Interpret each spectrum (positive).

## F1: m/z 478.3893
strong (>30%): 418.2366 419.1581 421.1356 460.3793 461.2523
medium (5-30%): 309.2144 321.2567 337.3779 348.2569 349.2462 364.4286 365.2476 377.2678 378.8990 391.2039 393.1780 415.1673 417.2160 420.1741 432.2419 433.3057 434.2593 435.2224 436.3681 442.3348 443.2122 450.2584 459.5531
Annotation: Best ion formula, uncertain: C29H52NO4+. Observed at 29.7 min.

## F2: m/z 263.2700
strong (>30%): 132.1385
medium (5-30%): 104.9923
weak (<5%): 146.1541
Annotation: Best ion formula, uncertain: C14H35N2O2+. (p = 0.74). Observed at 29.6 min.
Fragment ions: 132.1385: C7H18NO+

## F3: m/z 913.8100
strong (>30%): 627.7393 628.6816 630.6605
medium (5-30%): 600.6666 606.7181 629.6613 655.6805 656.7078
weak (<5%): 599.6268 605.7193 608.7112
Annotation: Best ion formula, uncertain: C57H108NaO6+. The selected precursor is its M+2 isotope peak. Observed at 29.5 min.

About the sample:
Instrument: LTQ Velos ETD
Sample metadata: run type: pooled QC; method: LC-MS/MS lipidomics, positive mode
Study: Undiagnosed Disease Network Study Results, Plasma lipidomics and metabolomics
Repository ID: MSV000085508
